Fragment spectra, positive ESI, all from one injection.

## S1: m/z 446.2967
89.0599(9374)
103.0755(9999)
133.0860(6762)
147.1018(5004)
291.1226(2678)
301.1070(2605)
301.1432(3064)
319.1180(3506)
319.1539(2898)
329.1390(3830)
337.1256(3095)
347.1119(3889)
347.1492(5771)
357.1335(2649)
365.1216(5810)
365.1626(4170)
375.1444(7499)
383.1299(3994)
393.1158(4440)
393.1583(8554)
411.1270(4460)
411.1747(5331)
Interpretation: The ion is C19H44NO10+. This scan alone may not settle the call. Some main peaks are unassigned, so the spectrum may be mixed. Retention 268 s.

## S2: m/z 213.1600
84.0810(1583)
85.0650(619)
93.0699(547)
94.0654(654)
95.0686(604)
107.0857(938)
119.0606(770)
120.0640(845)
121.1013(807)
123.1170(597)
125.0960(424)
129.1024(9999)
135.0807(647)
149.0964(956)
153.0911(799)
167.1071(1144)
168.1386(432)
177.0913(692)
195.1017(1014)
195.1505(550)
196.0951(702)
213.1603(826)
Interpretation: C11H21N2O2+; most likely C11H20N2O2 as [M+H]+. No structure assigned. (p = 0.83). Retention 270 s.
Assigned peaks: 84.0810 = C5H10N+; 85.0650 = C5H9O+; 93.0699 = C7H9+; 94.0654 = C6H8N+; 107.0857 = C8H11+; 121.1013 = C9H13+ loss of C2H8N2O2; 123.1170 = C9H15+ loss of C2H6N2O2; 125.0960 = C8H13O+ loss of C3H8N2O; 129.1024 = C6H13N2O+ loss of C5H8O; 135.0807 = C9H11O+ loss of C2H10N2O; 149.0964 = C10H13O+ loss of CH8N2O; 153.0911 = C9H13O2+ loss of C2H8N2; 167.1071 = C10H15O2+ loss of CH6N2; 168.1386 = C10H18NO+ loss of CH3NO; 213.1603 = C11H21N2O2+ precursor

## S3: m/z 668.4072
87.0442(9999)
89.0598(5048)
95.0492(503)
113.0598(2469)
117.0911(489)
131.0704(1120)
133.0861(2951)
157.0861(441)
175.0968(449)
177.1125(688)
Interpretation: Low-mass fragments fit 133.0861 C6H13O3+, 131.0704 C6H11O3+, 113.0598 C6H9O2+, 95.0492 C6H7O+, 89.0598 C4H9O2+, 87.0442 C4H7O2+. Often a marker: 133.0861 (polyethylene glycol unit), 89.0598 (polyethylene glycol unit); isomers are possible. No confident formula. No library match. Retention 271 s.

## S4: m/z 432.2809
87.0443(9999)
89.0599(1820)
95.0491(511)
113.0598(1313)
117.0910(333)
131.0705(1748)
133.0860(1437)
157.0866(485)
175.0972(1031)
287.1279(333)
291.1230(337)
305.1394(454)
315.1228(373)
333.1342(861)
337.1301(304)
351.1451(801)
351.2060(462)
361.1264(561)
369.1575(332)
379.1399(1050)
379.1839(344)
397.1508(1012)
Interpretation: [M+NH4]+ of C18H38O10, probably Nonaethylene glycol, OCCOCCOCCOCCOCCOCCOCCOCCOCCO. Class: Organooxygen compounds. (p = 0.75). Retention 272 s.
Assigned peaks: 87.0443 = C4H7O2+; 89.0599 = C4H9O2+ (piece *CCOCCO); 95.0491 = C6H7O+; 113.0598 = C6H9O2+; 131.0705 = C6H11O3+; 133.0860 = C6H13O3+ (piece *CCOCCOCCO); 157.0866 = C8H13O3+; 175.0972 = C8H15O4+
Chance of each structure for C18H38O10 [M+NH4]+: 0.75 Nonaethylene glycol, OCCOCCOCCOCCOCCOCCOCCOCCOCCO; 0.25 not listed

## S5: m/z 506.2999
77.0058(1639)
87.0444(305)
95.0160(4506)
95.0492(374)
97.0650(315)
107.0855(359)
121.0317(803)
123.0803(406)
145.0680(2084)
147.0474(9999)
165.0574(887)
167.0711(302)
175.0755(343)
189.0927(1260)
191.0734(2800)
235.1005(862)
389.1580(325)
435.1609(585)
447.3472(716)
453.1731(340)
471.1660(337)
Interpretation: Tentative composition C25H45KN3O5+. Another ion of the same compound would help confirm this. Some main peaks are unassigned, so the spectrum may be mixed. Retention 273 s.

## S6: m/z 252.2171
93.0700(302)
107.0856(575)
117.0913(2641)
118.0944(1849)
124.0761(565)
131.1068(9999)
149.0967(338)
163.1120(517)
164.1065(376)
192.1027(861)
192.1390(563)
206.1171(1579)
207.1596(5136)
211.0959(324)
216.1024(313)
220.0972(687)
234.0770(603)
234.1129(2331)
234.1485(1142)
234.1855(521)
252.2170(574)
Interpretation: C12H30NO4+; most likely C12H26O4 as [M+NH4]+. No structure assigned. Class: Organooxygen compounds. (p = 0.88). Retention 273 s.
Assigned peaks: 107.0856 = C8H11+; 117.0913 = C6H13O2+; 131.1068 = C7H15O2+; 207.1596 = C10H23O4+ loss of C2H7N; 252.2170 = C12H30NO4+ precursor

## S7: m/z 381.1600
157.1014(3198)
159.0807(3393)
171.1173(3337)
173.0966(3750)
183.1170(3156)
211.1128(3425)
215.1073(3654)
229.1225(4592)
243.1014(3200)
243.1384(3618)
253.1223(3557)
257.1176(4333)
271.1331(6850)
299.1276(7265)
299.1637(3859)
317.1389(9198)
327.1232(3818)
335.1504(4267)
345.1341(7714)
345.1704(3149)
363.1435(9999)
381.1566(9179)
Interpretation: Low-mass fragments fit 171.1173 C13H15+, 157.1014 C12H13+. No confident formula. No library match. Retention 274 s.

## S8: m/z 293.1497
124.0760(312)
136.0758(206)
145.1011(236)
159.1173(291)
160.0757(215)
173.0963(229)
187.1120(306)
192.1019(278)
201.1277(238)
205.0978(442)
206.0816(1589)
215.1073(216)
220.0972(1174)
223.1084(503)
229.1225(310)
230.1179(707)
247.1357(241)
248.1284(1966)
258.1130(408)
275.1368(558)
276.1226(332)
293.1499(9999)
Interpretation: The ion is C15H21N2O4+. This scan alone may not settle the call. (p = 0.96). Retention 274 s.
Assigned peaks: 124.0760 = C7H10NO+; 136.0758 = C8H10NO+; 145.1011 = C11H13+; 159.1173 = C12H15+; 160.0757 = C10H10NO+; 173.0963 = C12H13O+; 187.1120 = C13H15O+; 192.1019 = C11H14NO2+; 201.1277 = C14H17O+ loss of CH4N2O3; 205.0978 = C11H13N2O2+ loss of C4H8O2; 206.0816 = C11H12NO3+ loss of C4H9NO; 215.1073 = C14H15O2+ loss of CH6N2O2; 220.0972 = C12H14NO3+ loss of C3H7NO; 223.1084 = C11H15N2O3+ loss of C4H6O; 230.1179 = C14H16NO2+ loss of CH5NO2; 248.1284 = C14H18NO3+ loss of CH3NO; 258.1130 = C15H16NO3+ loss of H2O + NH3; 276.1226 = C15H18NO4+ loss of NH3; 293.1499 = C15H21N2O4+ precursor

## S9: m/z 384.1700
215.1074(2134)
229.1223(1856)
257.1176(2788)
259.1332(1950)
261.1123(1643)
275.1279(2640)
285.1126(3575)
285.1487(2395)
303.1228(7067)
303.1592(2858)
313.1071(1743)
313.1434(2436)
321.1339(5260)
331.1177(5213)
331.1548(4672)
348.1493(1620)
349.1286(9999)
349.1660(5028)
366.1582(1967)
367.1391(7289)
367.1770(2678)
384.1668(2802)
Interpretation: Reads as metal adduct ion. (p = 0.78). Retention 275 s.

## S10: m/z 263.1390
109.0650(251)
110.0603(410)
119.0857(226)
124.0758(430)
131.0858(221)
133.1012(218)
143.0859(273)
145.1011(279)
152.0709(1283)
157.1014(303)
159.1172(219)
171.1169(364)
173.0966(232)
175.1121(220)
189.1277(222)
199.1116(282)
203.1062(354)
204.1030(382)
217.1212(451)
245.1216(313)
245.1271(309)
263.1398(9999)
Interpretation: Low-mass fragments fit 171.1169 C13H15+, 159.1172 C12H15+, 157.1014 C12H13+, 152.0709 C8H10NO2+, 145.1011 C11H13+, 143.0859 C11H11+, 133.1012 C10H13+, 131.0858 C10H11+, 124.0758 C7H10NO+, 119.0857 C9H11+, 110.0603 C6H8NO+, 109.0650 C7H9O+. No confident formula. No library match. Retention 275 s.

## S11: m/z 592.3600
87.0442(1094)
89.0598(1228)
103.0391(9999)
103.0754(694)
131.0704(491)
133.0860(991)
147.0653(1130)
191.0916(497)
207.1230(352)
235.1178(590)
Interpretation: Low-mass fragments fit 147.0653 C6H11O4+, 133.0860 C6H13O3+, 103.0754 C5H11O2+, 103.0391 C4H7O3+, 89.0598 C4H9O2+, 87.0442 C4H7O2+. No confident formula. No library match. Retention 276 s.

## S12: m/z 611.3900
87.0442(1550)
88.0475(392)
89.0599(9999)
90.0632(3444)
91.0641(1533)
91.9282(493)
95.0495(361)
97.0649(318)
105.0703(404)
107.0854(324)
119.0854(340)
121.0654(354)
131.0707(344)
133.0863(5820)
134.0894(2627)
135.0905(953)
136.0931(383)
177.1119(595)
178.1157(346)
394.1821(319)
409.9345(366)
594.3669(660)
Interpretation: Low-mass fragments fit 133.0863 C6H13O3+, 89.0599 C4H9O2+, 87.0442 C4H7O2+. Often a marker: 133.0863 (polyethylene glycol unit), 89.0599 (polyethylene glycol unit); isomers are possible. No confident formula. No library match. Retention 276 s.

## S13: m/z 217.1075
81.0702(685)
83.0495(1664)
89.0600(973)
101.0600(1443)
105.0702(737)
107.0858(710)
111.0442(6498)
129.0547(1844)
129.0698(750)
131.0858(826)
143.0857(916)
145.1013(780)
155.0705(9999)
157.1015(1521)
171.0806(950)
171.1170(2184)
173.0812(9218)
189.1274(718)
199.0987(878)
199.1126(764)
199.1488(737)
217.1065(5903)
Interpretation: C10H17O5+; most likely C10H16O5 as [M+H]+. No structure assigned. (p = 0.77). Retention 278 s.
Assigned peaks: 81.0702 = C6H9+; 83.0495 = C5H7O+; 89.0600 = C4H9O2+; 101.0600 = C5H9O2+; 105.0702 = C8H9+; 107.0858 = C8H11+; 111.0442 = C6H7O2+; 129.0547 = C6H9O3+ loss of C4H8O2; 155.0705 = C8H11O3+ loss of C2H6O2; 173.0812 = C8H13O4+ loss of C2H4O; 217.1065 = C10H17O5+ precursor

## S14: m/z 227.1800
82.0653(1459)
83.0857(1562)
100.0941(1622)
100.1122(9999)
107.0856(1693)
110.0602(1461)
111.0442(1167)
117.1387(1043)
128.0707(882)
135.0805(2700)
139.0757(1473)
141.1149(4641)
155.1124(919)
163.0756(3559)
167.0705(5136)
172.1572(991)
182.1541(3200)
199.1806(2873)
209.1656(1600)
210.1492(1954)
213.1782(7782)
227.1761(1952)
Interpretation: Low-mass fragments fit 107.0856 C8H11+, 83.0857 C6H11+. No confident formula. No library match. Retention 279 s.

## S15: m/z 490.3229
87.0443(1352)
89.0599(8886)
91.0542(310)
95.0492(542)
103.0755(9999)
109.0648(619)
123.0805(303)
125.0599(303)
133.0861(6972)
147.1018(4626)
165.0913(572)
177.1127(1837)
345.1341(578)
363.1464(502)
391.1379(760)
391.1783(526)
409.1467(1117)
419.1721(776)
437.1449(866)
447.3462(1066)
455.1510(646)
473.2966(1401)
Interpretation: [M+NH4]+ of C21H44O11, probably COCCOCCOCCOCCOCCOCCOCCOCCOCCOCCO. (p = 0.73). Retention 279 s.
Assigned peaks: 87.0443 = C4H7O2+; 89.0599 = C4H9O2+; 95.0492 = C6H7O+; 103.0755 = C5H11O2+ (piece *CCOCCOC); 109.0648 = C7H9O+; 133.0861 = C6H13O3+; 147.1018 = C7H15O3+ (piece *CCOCCOCCOC); 165.0913 = C10H13O2+; 177.1127 = C8H17O4+; 473.2966 = C21H45O11+ loss of NH3
Chance of each structure for C21H44O11 [M+NH4]+: 0.73 COCCOCCOCCOCCOCCOCCOCCOCCOCCOCCO; 0.27 not listed

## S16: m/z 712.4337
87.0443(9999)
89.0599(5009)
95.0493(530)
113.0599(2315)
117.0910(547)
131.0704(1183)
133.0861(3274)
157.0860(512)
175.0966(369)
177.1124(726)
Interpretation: Low-mass fragments fit 157.0860 C8H13O3+, 133.0861 C6H13O3+, 131.0704 C6H11O3+, 117.0910 C6H13O2+, 113.0599 C6H9O2+, 95.0493 C6H7O+, 89.0599 C4H9O2+, 87.0443 C4H7O2+. Often a marker: 133.0861 (polyethylene glycol unit), 89.0599 (polyethylene glycol unit); isomers are possible. No confident formula. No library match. Retention 279 s.

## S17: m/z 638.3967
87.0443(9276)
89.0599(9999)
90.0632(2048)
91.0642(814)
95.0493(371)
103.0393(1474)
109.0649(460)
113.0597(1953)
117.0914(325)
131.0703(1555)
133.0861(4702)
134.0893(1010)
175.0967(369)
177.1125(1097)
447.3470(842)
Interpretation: Tentative composition C27H60NO15+. (p = 0.72). Retention 282 s.
Assigned peaks: 87.0443 = C4H7O2+; 89.0599 = C4H9O2+; 103.0393 = C4H7O3+; 109.0649 = C7H9O+; 113.0597 = C6H9O2+; 131.0703 = C6H11O3+; 133.0861 = C6H13O3+; 177.1125 = C8H17O4+

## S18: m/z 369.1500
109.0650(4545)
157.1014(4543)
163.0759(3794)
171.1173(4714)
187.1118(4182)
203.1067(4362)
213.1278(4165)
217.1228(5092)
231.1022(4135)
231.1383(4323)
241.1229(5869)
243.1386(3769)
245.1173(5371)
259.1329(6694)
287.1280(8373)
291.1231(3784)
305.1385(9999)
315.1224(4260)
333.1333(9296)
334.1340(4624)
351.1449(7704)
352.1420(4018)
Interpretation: Tentative composition C12H22N6NaO6+. Another ion of the same compound would help confirm this. Retention 283 s.

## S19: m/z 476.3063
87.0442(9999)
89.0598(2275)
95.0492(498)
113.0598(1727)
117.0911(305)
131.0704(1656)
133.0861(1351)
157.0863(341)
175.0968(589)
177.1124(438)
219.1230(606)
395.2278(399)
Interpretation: [M+NH4]+ of C20H42O11, probably decaethylene glycol, OCCOCCOCCOCCOCCOCCOCCOCCOCCOCCO. Class: Organooxygen compounds. (p = 0.73). Retention 283 s.
Assigned peaks: 87.0442 = C4H7O2+; 89.0598 = C4H9O2+ (piece *CCOCCO); 95.0492 = C6H7O+; 113.0598 = C6H9O2+; 131.0704 = C6H11O3+; 133.0861 = C6H13O3+ (piece *CCOCCOCCO); 175.0968 = C8H15O4+; 177.1124 = C8H17O4+ (piece *CCOCCOCCOCCO); 219.1230 = C10H19O5+
Chance of each structure for C20H42O11 [M+NH4]+: 0.73 decaethylene glycol, OCCOCCOCCOCCOCCOCCOCCOCCOCCOCCO; 0.03 COC(COCCOCCOCCOCCOCCOCCOCCOCCO)OC; 0.24 not listed

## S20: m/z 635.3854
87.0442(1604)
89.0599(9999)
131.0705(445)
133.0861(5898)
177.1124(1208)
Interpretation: [M+H]+ of C28H58O15, probably HO-PEG14-OH, OCCOCCOCCOCCOCCOCCOCCOCCOCCOCCOCCOCCOCCOCCO. Class: Organooxygen compounds. (p = 0.83). Retention 284 s.
Assigned peaks: 87.0442 = C4H7O2+; 89.0599 = C4H9O2+ (piece *CCOCCO); 131.0705 = C6H11O3+; 133.0861 = C6H13O3+ (piece *CCOCCOCCO); 177.1124 = C8H17O4+ (piece *CCOCCOCCOCCO)
Chance of each structure for C28H58O15 [M+H]+: 0.83 HO-PEG14-OH, OCCOCCOCCOCCOCCOCCOCCOCCOCCOCCOCCOCCOCCOCCO; 0.17 not listed

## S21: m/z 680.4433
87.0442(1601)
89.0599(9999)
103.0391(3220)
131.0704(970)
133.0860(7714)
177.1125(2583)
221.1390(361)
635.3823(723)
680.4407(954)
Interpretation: C30H66NO15+; most likely C30H62O15 as [M+NH4]+. No structure assigned. (p = 0.86). Retention 285 s.
Assigned peaks: 87.0442 = C4H7O2+; 89.0599 = C4H9O2+; 103.0391 = C4H7O3+; 131.0704 = C6H11O3+; 133.0860 = C6H13O3+; 177.1125 = C8H17O4+; 680.4407 = C30H66NO15+ precursor
Chance of each structure for C30H62O15 [M+NH4]+: 0.43 CCOCCOCCOCCOCCOCCOCCOCCOCCOCCOCCOCCOCCOCCOCCO; 0.17 OCCOCCOCCOCCOCCOCCOCCCCOCCOCCOCCOCCOCCOCCOCCO; 0.40 not listed

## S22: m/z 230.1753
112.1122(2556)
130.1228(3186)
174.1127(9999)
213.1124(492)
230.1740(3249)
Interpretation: [M+H]+ of C12H23NO3, probably Icaridin, CCC(C)OC(=O)N1CCCCC1CCO. Class: Piperidines. (p = 0.81). Retention 285 s.
Assigned peaks: 112.1122 = C7H14N+; 130.1228 = C7H16NO+ (piece *N1CCCCC1CCO); 174.1127 = C8H16NO3+ (piece *OC(=O)N1CCCCC1CCO); 230.1740 = C12H24NO3+ precursor
Chance of each structure for C12H23NO3 [M+H]+: 0.81 Icaridin, CCC(C)OC(=O)N1CCCCC1CCO; 0.19 not listed

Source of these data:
Source given for the study: environmental samples
Acquired on: Q Exactive
Preparation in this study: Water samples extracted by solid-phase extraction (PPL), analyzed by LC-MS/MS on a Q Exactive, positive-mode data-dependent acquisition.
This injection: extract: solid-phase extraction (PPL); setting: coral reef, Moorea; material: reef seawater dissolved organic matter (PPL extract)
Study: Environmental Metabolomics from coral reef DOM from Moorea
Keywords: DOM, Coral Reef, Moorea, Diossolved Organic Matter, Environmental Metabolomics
